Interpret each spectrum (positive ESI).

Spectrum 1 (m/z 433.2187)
107.0491:187 C7H7O+, 157.0569:131, 174.0643:163, 174.0979:160, 239.0956:145,
307.1703:999 C21H23O2+, 308.1727:296, 309.1744:129, 361.1786:199 C24H25O3+ (H8O4 lost), 379.1884:257 C24H27O4+ (3 H2O lost)
Best ion formula, uncertain: C24H33O7+. This scan alone may not settle the call. Retention time: 3.7 min.

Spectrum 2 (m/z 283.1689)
107.0492:567 C7H7O+, 119.0834:71, 161.1024:74, 183.1026:74, 189.1270:389 C13H17O+ (C6H6O lost),
205.0362:67, 221.1080:46, 243.0617:63, 265.1476:68, 283.1679:999 C19H23O2+ (precursor)
C19H23O2+; most likely C19H22O2 as [M+H]+. No structure assigned. This scan alone may not settle the call. Retention time: 4.5 min.

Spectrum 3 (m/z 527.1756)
153.0571:39, 161.0944:35, 181.0501:999 C9H9O4+, 182.0540:172, 185.0801:273 C9H13O4+,
199.0565:99, 284.0839:34, 325.0843:71, 343.1073:113, 416.2030:35
C24H31O13+; most likely C24H30O13 as [M+H]+. No structure assigned. This scan alone may not settle the call. Retention time: 3.4 min.
Candidates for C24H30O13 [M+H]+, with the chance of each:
- 16% COc1cc(C(=O)OCC2OC(Oc3cc(OC)c(OC)c(OC)c3)C(O)C(O)C2O)cc(OC)c1O
- 84% none of these

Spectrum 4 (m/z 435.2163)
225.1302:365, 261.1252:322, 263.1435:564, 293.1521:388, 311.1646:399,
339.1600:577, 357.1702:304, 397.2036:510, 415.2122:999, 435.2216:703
Losses from the precursor: HF to 415.2122, C6H6 to 357.1702. Retention time: 4.3 min.

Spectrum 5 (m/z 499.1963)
151.0361:396 C6H8NaO3+, 169.0492:175 C8H9O4+, 185.0794:140, 191.0266:95, 239.0223:141,
275.0955:114, 281.1373:95, 295.0774:112 C12H16NaO7+, 313.0957:106, 499.1943:999 C25H32NaO9+ (precursor)
Best ion formula, uncertain: C25H32NaO9+. This ion alone may not settle the call. Retention time: 3.5 min.

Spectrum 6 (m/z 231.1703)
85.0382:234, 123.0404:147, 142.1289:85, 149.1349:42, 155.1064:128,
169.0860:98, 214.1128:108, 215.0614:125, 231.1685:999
Best ion formula, uncertain: C11H23N2O3+. Retention time: 3.4 min.

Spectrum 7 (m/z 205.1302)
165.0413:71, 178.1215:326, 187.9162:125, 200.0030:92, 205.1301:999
Best ion formula, uncertain: C10H18N2NaO+. This scan alone may not settle the call. Retention time: 3.3 min.

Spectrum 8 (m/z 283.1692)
81.0684:186, 107.0494:999 C7H7O+, 134.0652:130, 189.1277:149 C13H17O+ (C6H6O lost), 192.9652:105,
211.0764:84 C14H11O2+ (C5H12 lost), 214.0927:170, 229.1575:118 C16H21O+ (C3H2O lost), 240.1163:137, 283.1677:314 C19H23O2+ (precursor)
Best ion formula, uncertain: C19H23O2+. Retention time: 3.8 min.

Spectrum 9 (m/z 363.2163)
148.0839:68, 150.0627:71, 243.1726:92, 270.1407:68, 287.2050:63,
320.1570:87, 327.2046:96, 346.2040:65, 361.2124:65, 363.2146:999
The ion is C21H31O5+. This scan alone may not settle the call. Retention time: 3.8 min.

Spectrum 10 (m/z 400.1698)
175.0317:93 C9H7N2S+, 209.0338:82, 210.0348:138, 227.0618:163 C13H11N2S+, 239.0648:154 C14H11N2S+,
247.1243:326, 251.0655:97, 279.0952:187 C17H15N2S+, 281.0996:92 C18H17OS+, 400.1697:999 C21H26N3O3S+ (precursor)
C21H26N3O3S+; most likely C21H25N3O3S as [M+H]+. No structure assigned. This scan alone may not settle the call. Retention time: 3.6 min.
Candidates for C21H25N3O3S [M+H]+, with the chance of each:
- 30% Quetiapine Sulfoxide, [O-][S+]1c2ccccc2N=C(N2CCN(CCOCCO)CC2)c2ccccc21
- 29% [O-][N+]1(CCOCCO)CCN(C2=Nc3ccccc3Sc3ccccc32)CC1
- 41% none of these

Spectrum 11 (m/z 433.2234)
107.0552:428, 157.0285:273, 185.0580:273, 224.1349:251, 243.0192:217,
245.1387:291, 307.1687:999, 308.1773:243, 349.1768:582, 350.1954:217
Best ion formula, uncertain: C24H33O7+. This scan alone may not settle the call. Some main peaks are unassigned, so the spectrum may be mixed. Retention time: 3.8 min.

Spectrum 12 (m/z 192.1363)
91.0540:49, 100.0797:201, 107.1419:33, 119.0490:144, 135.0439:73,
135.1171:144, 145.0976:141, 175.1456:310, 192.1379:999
By mass alone: 91.0540 C7H7+. Retention time: 4.3 min.

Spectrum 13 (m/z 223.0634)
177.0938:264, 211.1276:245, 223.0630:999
Likely metal adduct ion. This scan alone may not settle the call. Retention time: 4.5 min.

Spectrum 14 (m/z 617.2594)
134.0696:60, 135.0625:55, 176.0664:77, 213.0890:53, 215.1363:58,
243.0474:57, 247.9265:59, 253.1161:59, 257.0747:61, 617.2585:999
Best ion formula, uncertain: C30H42NaO12+. This scan alone may not settle the call. Retention time: 3.8 min.

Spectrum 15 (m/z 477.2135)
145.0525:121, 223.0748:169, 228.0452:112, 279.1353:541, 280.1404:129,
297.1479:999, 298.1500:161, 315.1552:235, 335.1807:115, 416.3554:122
Best ion formula, uncertain: C25H33O9+. This scan alone may not settle the call. Retention time: 3.5 min.

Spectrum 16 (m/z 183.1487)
77.0058:28, 141.9552:18, 156.1388:590 C9H18NO+ (HCN lost), 157.1376:47, 158.9099:24,
159.9696:126, 160.9658:28, 183.1479:999 C10H19N2O+ (precursor)
C10H19N2O+; most likely C10H18N2O as [M+H]+. No structure assigned. This scan alone may not settle the call. Retention time: 3.4 min.

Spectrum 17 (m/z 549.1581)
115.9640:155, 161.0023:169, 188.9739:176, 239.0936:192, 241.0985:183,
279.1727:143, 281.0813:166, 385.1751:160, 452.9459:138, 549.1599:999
Best ion formula, uncertain: C24H30NaO13+. This scan alone may not settle the call. Retention time: 3.4 min.

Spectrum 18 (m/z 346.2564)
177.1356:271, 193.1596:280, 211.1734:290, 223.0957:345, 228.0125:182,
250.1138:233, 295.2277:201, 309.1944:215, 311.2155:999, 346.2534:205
Best ion formula, uncertain: C18H36NO5+. This scan alone may not settle the call. Retention time: 3.9 min.

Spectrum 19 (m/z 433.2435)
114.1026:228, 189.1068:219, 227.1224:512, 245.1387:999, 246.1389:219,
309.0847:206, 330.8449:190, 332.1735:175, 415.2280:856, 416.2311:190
Best ion formula, uncertain: C21H37O9+. This scan alone may not settle the call. Retention time: 4.4 min.

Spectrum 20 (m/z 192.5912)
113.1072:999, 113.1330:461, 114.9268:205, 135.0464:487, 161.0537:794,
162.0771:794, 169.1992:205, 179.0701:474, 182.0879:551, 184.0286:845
No confident match or formula. Retention time: 3.5 min.

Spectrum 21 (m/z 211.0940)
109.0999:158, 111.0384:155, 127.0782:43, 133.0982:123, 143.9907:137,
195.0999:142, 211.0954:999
Best ion formula, uncertain: C9H16NaO4+. Retention time: 3.3 min.

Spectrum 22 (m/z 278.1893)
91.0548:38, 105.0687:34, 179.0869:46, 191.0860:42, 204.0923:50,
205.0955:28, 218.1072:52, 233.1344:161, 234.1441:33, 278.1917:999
The ion is C20H24N+. This scan alone may not settle the call. Retention time: 4.2 min.

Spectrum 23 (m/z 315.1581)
171.1109:134, 209.1021:124, 211.0737:471 C14H11O2+, 212.0742:246, 225.0833:126,
233.1542:155 C15H21O2+ (C4H2O2 lost), 237.0811:155, 279.1379:999 C19H19O2+ (2 H2O lost), 280.1450:341 C19H20O2+•, 297.1450:161
C19H23O4+; most likely C19H22O4 as [M+H]+. No structure assigned. Retention time: 3.6 min.

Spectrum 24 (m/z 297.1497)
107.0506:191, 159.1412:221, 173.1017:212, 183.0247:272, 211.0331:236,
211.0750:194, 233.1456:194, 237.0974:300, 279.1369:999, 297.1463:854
The ion is C19H21O3+. This scan alone may not settle the call. Some main peaks are unassigned, so the spectrum may be mixed. Retention time: 3.4 min.

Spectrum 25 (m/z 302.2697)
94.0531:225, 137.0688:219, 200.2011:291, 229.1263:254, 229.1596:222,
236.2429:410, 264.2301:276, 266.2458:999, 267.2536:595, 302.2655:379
Best ion formula, uncertain: C17H36NO3+. Retention time: 4.6 min.

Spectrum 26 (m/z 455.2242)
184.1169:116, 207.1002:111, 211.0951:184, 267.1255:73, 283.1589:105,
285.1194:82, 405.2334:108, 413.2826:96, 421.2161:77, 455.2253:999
Best ion formula, uncertain: C21H36NaO9+. This ion alone may not settle the call. Retention time: 4.4 min.

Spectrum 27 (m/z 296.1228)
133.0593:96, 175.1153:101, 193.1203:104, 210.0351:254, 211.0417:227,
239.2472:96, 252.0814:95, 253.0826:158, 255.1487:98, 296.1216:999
The ion is C17H18N3S+. Retention time: 3.3 min.

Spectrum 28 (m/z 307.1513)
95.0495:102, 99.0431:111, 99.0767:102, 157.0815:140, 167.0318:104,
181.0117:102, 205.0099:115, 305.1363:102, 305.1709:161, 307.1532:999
Best ion formula, uncertain: C15H24NaO5+. Retention time: 3.2 min.

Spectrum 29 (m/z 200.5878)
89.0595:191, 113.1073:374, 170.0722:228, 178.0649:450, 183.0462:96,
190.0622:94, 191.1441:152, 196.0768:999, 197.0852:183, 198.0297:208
No annotation. Retention time: 3.7 min.

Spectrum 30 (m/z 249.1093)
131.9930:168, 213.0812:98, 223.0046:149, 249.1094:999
The ion is C12H18NaO4+. This scan alone may not settle the call. Retention time: 3.8 min.

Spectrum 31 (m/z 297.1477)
107.0480:999 C7H7O+, 108.0526:361, 123.0820:64, 133.0679:182, 167.1144:61,
234.0603:76, 239.2340:61, 245.0414:83, 245.2309:82, 269.0662:41
C19H21O3+; most likely C19H20O3 as [M+H]+. No structure assigned. This scan alone may not settle the call. Retention time: 4.5 min.
Candidates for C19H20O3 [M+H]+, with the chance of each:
- 33% Platyphyllenone, O=C(C=CCCc1ccc(O)cc1)CCc1ccc(O)cc1
- 67% none of these

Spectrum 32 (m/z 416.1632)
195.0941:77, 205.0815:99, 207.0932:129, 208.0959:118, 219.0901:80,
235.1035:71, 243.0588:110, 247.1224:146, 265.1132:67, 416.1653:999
Not annotated. Retention time: 3.2 min.

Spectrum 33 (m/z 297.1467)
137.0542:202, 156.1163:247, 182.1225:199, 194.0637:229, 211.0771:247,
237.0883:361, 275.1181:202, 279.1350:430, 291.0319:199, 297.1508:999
Best ion formula, uncertain: C19H21O3+. This scan alone may not settle the call. Some main peaks are unassigned, so the spectrum may be mixed. Retention time: 4.0 min.

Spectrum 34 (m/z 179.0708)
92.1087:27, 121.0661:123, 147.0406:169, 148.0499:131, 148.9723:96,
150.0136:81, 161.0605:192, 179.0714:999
C10H11O3+; most likely C10H10O3 as [M+H]+. No structure assigned. Retention time: 3.2 min.

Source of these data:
Source: Homo sapiens
Acquired on: maXis
Preparation in this study: Skin swabs extracted and analysed by untargeted LC-MS/MS on a maXis QTOF instrument.
Material: skin swab
Clinical group: psoriasis
Project: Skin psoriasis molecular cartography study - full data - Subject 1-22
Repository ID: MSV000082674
